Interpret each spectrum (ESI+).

{"id": 1, "pepmass": 778.5734, "charge": "1+", "ions": [[392.3431, 100], [387.3282, 32], [420.3802, 20], [760.6854, 15], [734.6422, 5], [637.6711, 5], [359.3170, 4, "C21H43O4+"], [294.3294, 2], [735.6033, 2]]}
Interpretation: Ion formula C45H81NO7P+; adduct and structure open. Class: Glycerophospholipids. A better scan would help confirm this. Retention time: 3580 s.

{"id": 2, "pepmass": 780.5866, "charge": "1+", "ions": [[639.6072, 100, "C44H79O2+"], [393.3079, 26], [392.3233, 20], [721.5449, 18], [390.2881, 12], [394.2969, 11], [388.3107, 9], [762.6250, 9], [389.3135, 6], [387.3121, 5], [391.3896, 4], [421.3582, 4], [761.6674, 3], [420.3599, 3], [418.3565, 3]]}
Interpretation: Best ion formula, uncertain: C45H83NO7P+. Class: Glycerophospholipids. A better scan would help confirm this. Retention time: 3567 s.

{"id": 3, "pepmass": 742.5734, "ions": [[339.2892, 100, "C21H39O3+"], [353.3048, 88, "C22H41O3+"], [184.0733, 47, "C5H15NO4P+"], [683.4978, 30], [404.2922, 16, "C21H43NO4P+"], [390.2768, 15, "C20H41NO4P+"], [537.5239, 10, "C35H69O3+"], [742.5710, 9, "precursor"], [325.2740, 9, "C20H37O3+"], [367.3203, 8, "C23H43O3+"], [337.2741, 7, "C21H37O3+"], [146.9818, 6], [365.3050, 6, "C23H41O3+"], [306.3153, 4], [559.5069, 3], [371.4070, 3], [724.5623, 3], [292.2993, 2], [95.0853, 2], [682.4819, 2], [265.2529, 2]]}
Interpretation: Best ion formula, uncertain: C42H81NO7P+. Retention time: 3570 s.

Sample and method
Organism or sample type: Homo sapiens
Instrument: LTQ Orbitrap Velos
Sample metadata: method: lipidomics, positive mode; treatment: MERS-CoV delta4b mutant infection; time: 12 hours; material: Calu-3 2B4 cells
Project: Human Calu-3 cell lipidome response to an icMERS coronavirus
